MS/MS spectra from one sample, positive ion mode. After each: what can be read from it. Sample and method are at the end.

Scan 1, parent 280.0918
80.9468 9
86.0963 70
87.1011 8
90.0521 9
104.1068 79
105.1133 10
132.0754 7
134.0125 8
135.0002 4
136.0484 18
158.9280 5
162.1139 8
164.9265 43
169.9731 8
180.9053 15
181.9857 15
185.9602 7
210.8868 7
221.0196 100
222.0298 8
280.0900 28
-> Best structure, with high confidence: Glycero-3-phosphocholine, C[N+](C)(C)CCOP(=O)([O-])OCC(O)CO (C8H20NO6P, [M+Na]+). A better scan would help confirm this. Retention 0.3 min.
Annotated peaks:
- m/z 86.0963 C5H12N+
- m/z 104.1068 C5H14NO+ choline
- m/z 162.1139 C7H16NO3+
- m/z 221.0196 C5H11NaO6P+ from *CCOP(=O)([O-])OCC(O)CO
- m/z 280.0900 C8H20NNaO6P+ precursor
Chance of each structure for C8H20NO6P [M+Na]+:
- Glycero-3-phosphocholine, C[N+](C)(C)CCOP(=O)([O-])OCC(O)CO (0.91)
- not listed (0.09)

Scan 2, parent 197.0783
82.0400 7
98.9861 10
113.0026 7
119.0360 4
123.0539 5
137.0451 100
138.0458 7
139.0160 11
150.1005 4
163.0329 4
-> Not annotated. Retention 0.6 min.

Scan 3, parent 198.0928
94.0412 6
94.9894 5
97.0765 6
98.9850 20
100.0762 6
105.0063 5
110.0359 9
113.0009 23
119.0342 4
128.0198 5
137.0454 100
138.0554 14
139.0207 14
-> Mass differences fit C3H9N to 139.0207. Retention 0.6 min.

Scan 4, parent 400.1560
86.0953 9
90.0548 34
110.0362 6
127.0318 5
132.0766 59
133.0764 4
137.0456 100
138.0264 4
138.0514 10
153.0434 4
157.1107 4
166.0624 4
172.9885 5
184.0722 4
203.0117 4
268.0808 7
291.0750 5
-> Low-mass fragments fit 90.0548 C3H8NO2+, 86.0953 C5H12N+. Retention 0.8 min.

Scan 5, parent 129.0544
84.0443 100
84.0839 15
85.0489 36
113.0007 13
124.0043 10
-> Tentative composition C6H9O3+. Some main peaks are unassigned, so the spectrum may be mixed. Retention 0.8 min.

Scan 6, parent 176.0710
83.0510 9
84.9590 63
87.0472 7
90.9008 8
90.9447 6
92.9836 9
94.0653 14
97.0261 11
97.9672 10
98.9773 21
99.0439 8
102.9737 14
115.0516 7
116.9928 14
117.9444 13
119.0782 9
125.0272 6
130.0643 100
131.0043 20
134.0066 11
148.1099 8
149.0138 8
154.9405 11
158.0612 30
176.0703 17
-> C10H10NO2+; most likely C10H9NO2 as [M+H]+. No structure assigned. Some main peaks are unassigned, so the spectrum may be mixed. Retention 1.2 min.

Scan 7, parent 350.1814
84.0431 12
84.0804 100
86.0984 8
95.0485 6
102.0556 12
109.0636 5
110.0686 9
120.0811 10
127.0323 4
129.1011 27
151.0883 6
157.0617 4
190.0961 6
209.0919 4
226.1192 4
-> Low-mass fragments fit 120.0811 C8H10N+, 102.0556 C4H8NO2+, 84.0804 C5H10N+. Often a marker: 84.0804 (lysine or pipecolate immonium); isomers are possible. Retention 2.3 min.

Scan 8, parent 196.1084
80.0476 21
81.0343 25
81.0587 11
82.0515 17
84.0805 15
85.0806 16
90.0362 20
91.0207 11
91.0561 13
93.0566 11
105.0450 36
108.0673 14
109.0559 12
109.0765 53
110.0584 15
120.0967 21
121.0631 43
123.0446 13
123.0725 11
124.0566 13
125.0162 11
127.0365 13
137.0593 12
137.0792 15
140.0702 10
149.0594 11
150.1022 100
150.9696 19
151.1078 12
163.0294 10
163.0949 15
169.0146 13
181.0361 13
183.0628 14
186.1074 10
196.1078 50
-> C9H14N3O2+; most likely C9H13N3O2 as [M+H]+. No structure assigned. Retention 2.3 min.
Annotated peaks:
- m/z 81.0343 C5H5O+
- m/z 84.0805 C5H10N+
- m/z 105.0450 C6H5N2+
- m/z 109.0765 C6H9N2+
- m/z 123.0446 C7H7O2+
- m/z 137.0593 C8H9O2+
- m/z 140.0702 C7H10NO2+
- m/z 150.1022 C8H12N3+
- m/z 196.1078 C9H14N3O2+ precursor

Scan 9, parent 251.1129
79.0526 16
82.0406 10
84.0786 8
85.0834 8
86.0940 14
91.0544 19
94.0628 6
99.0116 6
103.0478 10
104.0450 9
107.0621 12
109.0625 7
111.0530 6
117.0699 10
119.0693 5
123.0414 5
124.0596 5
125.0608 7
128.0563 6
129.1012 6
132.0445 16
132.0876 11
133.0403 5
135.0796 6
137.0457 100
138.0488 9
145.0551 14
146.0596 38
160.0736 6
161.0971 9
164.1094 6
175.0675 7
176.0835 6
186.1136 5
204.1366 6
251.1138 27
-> C11H15N4O3+; most likely C11H14N4O3 as [M+H]+. No structure assigned. A better scan would help confirm this. Retention 2.4 min.
Annotated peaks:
- m/z 82.0406 C3H4N3+
- m/z 91.0544 C7H7+
- m/z 107.0621 C6H7N2+
- m/z 109.0625 C2H9N2O3+
- m/z 117.0699 C9H9+
- m/z 125.0608 C7H9O2+
- m/z 132.0445 C8H6NO+
- m/z 133.0403 C7H5N2O+
- m/z 135.0796 C9H11O+
- m/z 137.0457 C5H5N4O+
- m/z 146.0596 C9H8NO+
- m/z 251.1138 C11H15N4O3+ precursor

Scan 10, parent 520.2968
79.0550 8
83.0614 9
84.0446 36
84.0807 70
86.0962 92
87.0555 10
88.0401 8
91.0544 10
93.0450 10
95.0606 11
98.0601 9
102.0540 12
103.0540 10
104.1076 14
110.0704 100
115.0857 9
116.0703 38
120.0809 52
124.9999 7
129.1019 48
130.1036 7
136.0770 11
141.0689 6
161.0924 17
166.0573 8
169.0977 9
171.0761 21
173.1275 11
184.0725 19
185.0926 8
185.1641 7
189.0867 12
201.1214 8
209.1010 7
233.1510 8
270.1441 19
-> Low-mass fragments fit 116.0703 C5H10NO2+, 115.0857 C5H11N2O+, 104.1076 C5H14NO+, 102.0540 C4H8NO2+, 95.0606 C5H7N2+, 88.0401 C3H6NO2+, 87.0555 C3H7N2O+, 86.0962 C5H12N+, 84.0807 C5H10N+, 84.0446 C4H6NO+, 83.0614 C4H7N2+, 79.0550 C6H7+. Often a marker: 84.0807 (lysine or pipecolate immonium), 84.0446 (glutamate or glutamine fragment); isomers are possible. Retention 2.4 min.

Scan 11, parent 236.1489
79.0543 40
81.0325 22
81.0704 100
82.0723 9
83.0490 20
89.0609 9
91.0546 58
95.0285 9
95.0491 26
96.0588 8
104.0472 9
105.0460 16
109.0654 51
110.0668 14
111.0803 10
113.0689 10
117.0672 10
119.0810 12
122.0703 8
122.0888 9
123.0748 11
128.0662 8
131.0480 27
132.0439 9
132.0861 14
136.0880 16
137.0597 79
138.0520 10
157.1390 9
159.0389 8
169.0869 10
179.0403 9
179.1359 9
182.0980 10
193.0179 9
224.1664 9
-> Low-mass fragments fit 91.0546 C7H7+, 89.0609 C4H9O2+, 81.0704 C6H9+. Often a marker: 91.0546 (benzyl or tropylium); isomers are possible. Formula candidates: C10H22NO5+ (score 0.26, explains 66%). Retention 2.5 min.

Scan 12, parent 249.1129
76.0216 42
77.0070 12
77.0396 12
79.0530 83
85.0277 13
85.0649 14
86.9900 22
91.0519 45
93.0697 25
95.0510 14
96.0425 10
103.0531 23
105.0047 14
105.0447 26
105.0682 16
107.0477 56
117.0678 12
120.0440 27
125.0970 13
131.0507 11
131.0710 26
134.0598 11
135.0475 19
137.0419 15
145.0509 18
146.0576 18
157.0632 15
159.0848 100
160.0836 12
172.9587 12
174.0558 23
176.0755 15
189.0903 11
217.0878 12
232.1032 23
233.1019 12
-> Tentative composition C14H17O4+. Some main peaks are unassigned, so the spectrum may be mixed. Retention 2.5 min.

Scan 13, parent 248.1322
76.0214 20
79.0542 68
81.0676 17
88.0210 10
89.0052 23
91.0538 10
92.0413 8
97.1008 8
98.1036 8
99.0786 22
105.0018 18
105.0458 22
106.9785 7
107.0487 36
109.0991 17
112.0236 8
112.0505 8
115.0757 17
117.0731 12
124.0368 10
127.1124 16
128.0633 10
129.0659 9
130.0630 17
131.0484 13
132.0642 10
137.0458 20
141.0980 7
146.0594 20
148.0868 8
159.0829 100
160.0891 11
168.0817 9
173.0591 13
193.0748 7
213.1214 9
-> Low-mass fragments fit 132.0642 C5H10NO3+, 97.1008 C7H13+. Formula candidates: C11H22NO3S+ (score 0.25, explains 64%). Retention 2.5 min.

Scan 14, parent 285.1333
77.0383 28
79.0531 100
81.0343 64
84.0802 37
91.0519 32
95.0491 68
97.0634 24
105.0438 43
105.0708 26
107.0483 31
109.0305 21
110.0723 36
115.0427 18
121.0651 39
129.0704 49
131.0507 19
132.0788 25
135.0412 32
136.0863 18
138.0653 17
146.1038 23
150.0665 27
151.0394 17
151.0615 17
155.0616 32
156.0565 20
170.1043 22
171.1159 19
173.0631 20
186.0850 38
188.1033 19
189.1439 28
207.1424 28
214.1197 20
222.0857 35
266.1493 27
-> Mass differences fit C6H12O6 to 105.0708. Low-mass fragments fit 129.0704 C10H9+, 105.0708 C8H9+, 84.0802 C5H10N+. Often a marker: 84.0802 (lysine or pipecolate immonium); isomers are possible. Retention 2.6 min.

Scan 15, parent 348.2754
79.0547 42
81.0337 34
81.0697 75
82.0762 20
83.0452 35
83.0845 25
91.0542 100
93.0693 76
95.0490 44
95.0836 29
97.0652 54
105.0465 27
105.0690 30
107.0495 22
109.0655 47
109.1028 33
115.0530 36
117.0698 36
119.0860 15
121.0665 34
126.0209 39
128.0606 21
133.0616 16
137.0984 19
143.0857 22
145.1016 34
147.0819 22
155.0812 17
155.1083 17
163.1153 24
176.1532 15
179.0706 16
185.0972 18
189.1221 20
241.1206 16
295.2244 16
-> Composition C18H38NO5+; not identified further. A better scan would help confirm this. Retention 2.9 min.
Annotated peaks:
- m/z 79.0547 C6H7+
- m/z 81.0337 C5H5O+
- m/z 81.0697 C6H9+
- m/z 83.0845 C6H11+
- m/z 91.0542 C7H7+
- m/z 93.0693 C7H9+
- m/z 95.0490 C6H7O+
- m/z 97.0652 C6H9O+
- m/z 105.0690 C8H9+
- m/z 107.0495 C7H7O+
- m/z 109.0655 C7H9O+
- m/z 109.1028 C8H13+
- m/z 115.0530 C9H7+
- m/z 117.0698 C9H9+
- m/z 119.0860 C9H11+
- m/z 121.0665 C8H9O+
- m/z 143.0857 C11H11+
- m/z 145.1016 C11H13+
- m/z 147.0819 C10H11O+
- m/z 155.1083 C9H15O2+
- m/z 295.2244 C18H31O3+

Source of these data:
Sample origin: Mus musculus
Mass spectrometer: maXis
Preparation in this study: Two-step extraction: 50% methanol then 3:1 dichloromethane:methanol. Kinetex C8 50x2.1 mm column, water and acetonitrile with 0.1% formic acid, maXis QTOF mass spectrometer.
Run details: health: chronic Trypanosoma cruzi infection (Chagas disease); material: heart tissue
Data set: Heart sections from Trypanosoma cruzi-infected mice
